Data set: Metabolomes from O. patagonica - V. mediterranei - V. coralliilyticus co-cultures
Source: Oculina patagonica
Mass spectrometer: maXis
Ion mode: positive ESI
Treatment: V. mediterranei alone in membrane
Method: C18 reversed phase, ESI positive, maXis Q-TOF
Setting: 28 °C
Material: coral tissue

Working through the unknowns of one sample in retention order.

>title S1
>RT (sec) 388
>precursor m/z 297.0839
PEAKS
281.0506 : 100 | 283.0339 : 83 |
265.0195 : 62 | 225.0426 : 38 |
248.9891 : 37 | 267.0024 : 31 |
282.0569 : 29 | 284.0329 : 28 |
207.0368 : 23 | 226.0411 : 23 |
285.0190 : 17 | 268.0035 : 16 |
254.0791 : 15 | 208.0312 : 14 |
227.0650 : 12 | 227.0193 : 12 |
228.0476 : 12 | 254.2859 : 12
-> Likely siloxane background ion. This scan alone may not settle the call. Estimated probability 0.93.

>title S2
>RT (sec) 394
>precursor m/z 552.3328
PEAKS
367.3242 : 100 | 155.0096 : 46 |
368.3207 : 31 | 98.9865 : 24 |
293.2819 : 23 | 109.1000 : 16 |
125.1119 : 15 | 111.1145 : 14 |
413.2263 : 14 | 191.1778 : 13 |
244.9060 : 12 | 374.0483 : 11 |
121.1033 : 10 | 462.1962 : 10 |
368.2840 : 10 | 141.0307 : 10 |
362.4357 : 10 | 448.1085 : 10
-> Ion formula C26H51NO9P+; adduct and structure open. This scan alone may not settle the call.

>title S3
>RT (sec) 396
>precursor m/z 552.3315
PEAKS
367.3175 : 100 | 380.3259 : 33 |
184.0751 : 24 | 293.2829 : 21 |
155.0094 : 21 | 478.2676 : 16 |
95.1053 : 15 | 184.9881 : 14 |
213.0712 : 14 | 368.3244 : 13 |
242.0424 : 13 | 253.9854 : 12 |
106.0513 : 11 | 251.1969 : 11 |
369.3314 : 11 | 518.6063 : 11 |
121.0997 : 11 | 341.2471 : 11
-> Ion formula probably C26H51NO9P+. Likely class: Glycerophospholipids. Estimated probability 0.81.

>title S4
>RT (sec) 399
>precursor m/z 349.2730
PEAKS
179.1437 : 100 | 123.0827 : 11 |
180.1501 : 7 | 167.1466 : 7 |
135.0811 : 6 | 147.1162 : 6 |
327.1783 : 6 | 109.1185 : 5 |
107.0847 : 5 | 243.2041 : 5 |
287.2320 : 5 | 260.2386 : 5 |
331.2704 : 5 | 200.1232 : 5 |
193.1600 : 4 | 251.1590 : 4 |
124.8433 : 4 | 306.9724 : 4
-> Ion formula C22H37O3+; adduct and structure open. This scan alone may not settle the call. Estimated probability 0.91.
Ranked candidates for C22H36O3 [M+H]+: 12,15-Epoxy-13,14-dimethyleicosa-10,12,14-trienoic acid, CCCCCc1oc(C=CCCCCCCCCC(=O)O)c(C)c1C: 0.11 | CCCC=Cc1oc(CCCCCCCCCCC(=O)O)c(C)c1C: 0.08 | other: 0.81

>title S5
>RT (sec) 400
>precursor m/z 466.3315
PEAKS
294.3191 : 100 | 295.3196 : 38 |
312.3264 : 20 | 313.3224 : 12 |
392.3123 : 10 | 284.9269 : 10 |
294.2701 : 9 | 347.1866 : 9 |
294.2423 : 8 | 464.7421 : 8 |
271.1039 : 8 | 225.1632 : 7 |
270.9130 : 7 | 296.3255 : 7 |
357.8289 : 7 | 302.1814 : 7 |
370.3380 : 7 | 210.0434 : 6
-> Ion formula probably C23H49NO6P+.

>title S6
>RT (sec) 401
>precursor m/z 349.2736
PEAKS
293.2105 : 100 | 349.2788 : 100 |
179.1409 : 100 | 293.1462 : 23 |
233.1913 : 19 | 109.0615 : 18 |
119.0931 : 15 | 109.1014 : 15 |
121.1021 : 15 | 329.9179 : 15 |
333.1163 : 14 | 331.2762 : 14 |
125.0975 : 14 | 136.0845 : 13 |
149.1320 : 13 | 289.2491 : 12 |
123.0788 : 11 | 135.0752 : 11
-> Neutral losses: C4H8 to 293.2105. Small ions: 125.0975 C8H13O+, 121.1021 C9H13+, 109.1014 C8H13+. No formula scored well. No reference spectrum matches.

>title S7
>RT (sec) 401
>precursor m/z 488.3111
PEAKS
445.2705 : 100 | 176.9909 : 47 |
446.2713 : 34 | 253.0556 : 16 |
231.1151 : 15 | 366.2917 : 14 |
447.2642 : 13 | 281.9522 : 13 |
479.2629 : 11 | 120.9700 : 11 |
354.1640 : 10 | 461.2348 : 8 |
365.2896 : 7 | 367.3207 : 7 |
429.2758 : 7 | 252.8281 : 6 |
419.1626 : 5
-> A weak lead: LPE O-18:1, C23H48NO6P, [M+Na]+.

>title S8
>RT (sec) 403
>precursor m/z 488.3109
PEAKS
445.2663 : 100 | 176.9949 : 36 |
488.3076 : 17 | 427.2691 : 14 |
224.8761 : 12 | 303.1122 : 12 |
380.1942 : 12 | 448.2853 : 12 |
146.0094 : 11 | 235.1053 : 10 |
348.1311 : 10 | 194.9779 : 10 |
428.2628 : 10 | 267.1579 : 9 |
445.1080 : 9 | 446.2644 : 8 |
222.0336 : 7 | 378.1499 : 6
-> A weak lead: LPE O-18:1, C23H48NO6P, [M+Na]+.

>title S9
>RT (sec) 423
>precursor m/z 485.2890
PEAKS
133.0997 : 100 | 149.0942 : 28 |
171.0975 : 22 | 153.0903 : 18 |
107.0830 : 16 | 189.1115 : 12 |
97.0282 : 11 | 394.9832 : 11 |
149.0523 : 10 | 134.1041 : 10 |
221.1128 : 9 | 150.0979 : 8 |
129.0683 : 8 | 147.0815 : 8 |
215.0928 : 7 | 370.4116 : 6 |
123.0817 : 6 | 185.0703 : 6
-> Fragment formulas: 189.1115 C9H17O4+, 153.0903 C9H13O2+. Ion formula probably C29H41O6+. Much of the strong signal is not assigned to this ion.

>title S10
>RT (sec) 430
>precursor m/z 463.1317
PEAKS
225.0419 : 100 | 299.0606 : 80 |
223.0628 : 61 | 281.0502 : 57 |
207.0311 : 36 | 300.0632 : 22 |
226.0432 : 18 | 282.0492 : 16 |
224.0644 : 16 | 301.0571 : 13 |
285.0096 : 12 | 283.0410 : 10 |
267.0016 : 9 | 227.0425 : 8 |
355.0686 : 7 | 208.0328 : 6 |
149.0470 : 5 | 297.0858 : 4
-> No formula scored well. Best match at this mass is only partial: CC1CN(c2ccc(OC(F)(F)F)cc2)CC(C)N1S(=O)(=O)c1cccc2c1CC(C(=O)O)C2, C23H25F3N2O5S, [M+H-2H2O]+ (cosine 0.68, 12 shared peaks).

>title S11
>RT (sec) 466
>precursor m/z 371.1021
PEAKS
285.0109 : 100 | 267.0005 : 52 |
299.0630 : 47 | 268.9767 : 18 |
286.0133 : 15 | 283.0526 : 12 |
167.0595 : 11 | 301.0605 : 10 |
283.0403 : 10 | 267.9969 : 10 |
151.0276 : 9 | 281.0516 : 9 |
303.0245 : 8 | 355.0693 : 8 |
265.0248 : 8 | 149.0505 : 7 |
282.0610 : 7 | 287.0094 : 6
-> Likely siloxane background ion. Estimated probability 0.95.

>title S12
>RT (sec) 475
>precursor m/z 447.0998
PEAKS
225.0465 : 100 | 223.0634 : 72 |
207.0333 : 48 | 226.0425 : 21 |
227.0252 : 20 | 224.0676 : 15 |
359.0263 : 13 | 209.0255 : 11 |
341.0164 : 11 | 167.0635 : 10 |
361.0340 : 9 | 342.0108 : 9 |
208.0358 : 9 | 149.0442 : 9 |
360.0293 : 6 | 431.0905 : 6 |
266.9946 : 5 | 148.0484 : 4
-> Likely siloxane background ion. Estimated probability 0.95.

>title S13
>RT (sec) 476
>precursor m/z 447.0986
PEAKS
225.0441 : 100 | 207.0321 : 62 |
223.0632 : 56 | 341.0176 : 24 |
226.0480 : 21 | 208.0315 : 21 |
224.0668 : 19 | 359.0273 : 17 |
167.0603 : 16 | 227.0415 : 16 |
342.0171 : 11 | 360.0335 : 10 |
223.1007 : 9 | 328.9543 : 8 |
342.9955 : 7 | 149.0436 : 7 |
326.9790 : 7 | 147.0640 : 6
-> Likely siloxane background ion. Estimated probability 0.95.

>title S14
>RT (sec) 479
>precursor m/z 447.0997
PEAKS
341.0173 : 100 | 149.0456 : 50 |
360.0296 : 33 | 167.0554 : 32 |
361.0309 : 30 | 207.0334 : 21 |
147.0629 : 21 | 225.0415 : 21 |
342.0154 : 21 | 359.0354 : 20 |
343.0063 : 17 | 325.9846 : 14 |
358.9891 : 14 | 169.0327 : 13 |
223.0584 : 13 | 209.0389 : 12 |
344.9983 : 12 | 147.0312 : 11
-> Likely siloxane background ion. This scan alone may not settle the call. Estimated probability 0.93.

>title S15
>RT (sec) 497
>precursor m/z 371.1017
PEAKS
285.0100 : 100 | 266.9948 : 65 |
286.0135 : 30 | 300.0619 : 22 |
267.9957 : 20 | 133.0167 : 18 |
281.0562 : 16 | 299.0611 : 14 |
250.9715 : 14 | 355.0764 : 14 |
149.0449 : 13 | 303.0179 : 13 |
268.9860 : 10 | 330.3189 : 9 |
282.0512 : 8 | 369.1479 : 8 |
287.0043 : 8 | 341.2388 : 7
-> Likely siloxane background ion. Estimated probability 0.95.

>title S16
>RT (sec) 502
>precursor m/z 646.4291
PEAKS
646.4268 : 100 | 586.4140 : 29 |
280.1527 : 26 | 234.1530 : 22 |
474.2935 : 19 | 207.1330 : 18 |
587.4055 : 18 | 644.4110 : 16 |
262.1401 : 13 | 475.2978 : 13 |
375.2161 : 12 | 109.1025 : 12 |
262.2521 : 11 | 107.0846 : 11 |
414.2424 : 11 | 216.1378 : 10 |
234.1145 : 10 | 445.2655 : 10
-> Small ions: 109.1025 C8H13+. No formula scored well. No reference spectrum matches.

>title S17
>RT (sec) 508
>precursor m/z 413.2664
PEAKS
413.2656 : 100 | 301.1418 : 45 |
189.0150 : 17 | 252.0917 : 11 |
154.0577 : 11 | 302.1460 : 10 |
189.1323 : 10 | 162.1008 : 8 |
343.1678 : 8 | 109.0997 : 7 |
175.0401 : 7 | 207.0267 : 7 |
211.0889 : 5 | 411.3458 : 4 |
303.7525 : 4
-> Fragments: 301.1418 C16H22NaO4+, 189.0150 C8H6NaO4+, 175.0401 C10H7O3+. Tentatively Diisooctyl phthalate, CC(C)CCCCCOC(=O)c1ccccc1C(=O)OCCCCCC(C)C or a related isomer (C24H38O4, [M+Na]+). Likely class: Benzene and substituted derivatives. Estimated probability 0.60.
Ranked candidates for C24H38O4 [M+Na]+: Dioctyl Phthalate, CCCCCCCCOC(=O)c1ccccc1C(=O)OCCCCCCCC: 0.30 | Diisooctyl phthalate, CC(C)CCCCCOC(=O)c1ccccc1C(=O)OCCCCCC(C)C: 0.09 | other: 0.61

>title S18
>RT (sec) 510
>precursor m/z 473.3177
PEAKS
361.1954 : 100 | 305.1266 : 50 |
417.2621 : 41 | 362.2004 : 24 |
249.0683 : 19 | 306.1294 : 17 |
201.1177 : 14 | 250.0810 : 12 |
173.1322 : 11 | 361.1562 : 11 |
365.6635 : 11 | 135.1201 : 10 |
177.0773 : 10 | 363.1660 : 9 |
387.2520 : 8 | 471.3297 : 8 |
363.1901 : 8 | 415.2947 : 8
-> Ion formula probably C29H46O3P+. This scan alone may not settle the call. Much of the strong signal is not assigned to this ion.

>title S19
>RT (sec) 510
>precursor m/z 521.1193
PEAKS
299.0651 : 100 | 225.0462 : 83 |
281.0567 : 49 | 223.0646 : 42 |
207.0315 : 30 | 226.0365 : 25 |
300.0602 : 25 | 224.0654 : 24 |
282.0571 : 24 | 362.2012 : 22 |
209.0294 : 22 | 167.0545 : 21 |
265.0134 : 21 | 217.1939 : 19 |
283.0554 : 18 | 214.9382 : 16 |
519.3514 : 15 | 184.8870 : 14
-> Likely siloxane background ion. This scan alone may not settle the call. Estimated probability 0.93.

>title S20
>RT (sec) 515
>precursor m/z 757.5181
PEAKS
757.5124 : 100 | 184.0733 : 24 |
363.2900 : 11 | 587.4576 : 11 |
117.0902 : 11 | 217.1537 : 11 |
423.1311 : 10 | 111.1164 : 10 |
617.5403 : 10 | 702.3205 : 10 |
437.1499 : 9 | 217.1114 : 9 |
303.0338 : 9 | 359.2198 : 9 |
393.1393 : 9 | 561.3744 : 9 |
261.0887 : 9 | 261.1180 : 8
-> Ion formula probably C40H74N2O9P+. This scan alone may not settle the call.

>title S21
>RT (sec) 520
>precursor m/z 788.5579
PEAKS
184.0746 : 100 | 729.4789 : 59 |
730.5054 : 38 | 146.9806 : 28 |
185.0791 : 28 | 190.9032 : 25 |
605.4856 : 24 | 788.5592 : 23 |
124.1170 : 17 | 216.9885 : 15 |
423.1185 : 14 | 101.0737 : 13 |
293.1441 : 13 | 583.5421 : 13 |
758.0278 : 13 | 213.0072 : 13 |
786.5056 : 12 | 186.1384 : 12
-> A weak lead: PC O-38:8, C46H78NO7P, [M+H]+.

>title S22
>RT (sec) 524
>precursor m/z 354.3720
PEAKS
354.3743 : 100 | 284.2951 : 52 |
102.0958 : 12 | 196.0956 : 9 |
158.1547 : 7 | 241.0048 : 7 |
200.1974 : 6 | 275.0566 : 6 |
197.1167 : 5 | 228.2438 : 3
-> Assigned ions: 284.2951 C18H38NO+, 158.1547 C9H20NO+. Likely amylamine-C18:0, CCCCCCCCCCCCCCCCCC(=O)NCCCCC or a close isomer (C23H47NO, [M+H]+). Estimated probability 0.80.
Ranked candidates for C23H47NO [M+H]+: amylamine-C18:0, CCCCCCCCCCCCCCCCCC(=O)NCCCCC: 0.28 | N-(3-methylbutyl)octadecanamide, CCCCCCCCCCCCCCCCCC(=O)NCCC(C)C: 0.19 | N-octadecylpentanamide, CCCCCCCCCCCCCCCCCCNC(=O)CCCC: 0.07 | N-undecyldodecanamide, CCCCCCCCCCCNC(=O)CCCCCCCCCCC: 0.06 | N-pentan-3-yloctadecanamide, CCCCCCCCCCCCCCCCCC(=O)NC(CC)CC: 0.04 | other: 0.36

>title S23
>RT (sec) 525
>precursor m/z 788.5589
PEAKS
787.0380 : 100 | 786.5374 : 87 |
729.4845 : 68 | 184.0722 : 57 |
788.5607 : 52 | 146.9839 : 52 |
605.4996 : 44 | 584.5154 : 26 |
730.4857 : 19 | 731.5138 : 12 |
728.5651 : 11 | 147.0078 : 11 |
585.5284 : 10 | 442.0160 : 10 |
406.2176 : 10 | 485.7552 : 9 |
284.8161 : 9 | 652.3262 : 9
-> Neutral losses: C3H9N to 729.4845. Ion formula probably C44H80NNaO7P+. This scan alone may not settle the call.

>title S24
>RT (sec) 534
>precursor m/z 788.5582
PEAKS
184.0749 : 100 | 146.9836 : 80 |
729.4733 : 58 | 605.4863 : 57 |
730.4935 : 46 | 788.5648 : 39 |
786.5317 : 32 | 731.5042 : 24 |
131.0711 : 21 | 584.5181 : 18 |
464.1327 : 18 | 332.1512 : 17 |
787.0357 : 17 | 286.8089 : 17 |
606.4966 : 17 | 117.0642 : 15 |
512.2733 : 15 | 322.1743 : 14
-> Ion formula probably C44H80NNaO7P+. This scan alone may not settle the call. Estimated probability 0.73.

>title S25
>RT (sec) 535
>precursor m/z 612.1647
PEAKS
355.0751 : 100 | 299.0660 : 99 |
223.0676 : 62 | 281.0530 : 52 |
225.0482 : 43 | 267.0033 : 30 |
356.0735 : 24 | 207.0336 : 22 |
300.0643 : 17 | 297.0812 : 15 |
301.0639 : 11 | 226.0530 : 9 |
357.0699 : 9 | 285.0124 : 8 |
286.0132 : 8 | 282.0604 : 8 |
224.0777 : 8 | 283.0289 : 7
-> Likely siloxane background ion. Estimated probability 0.95.
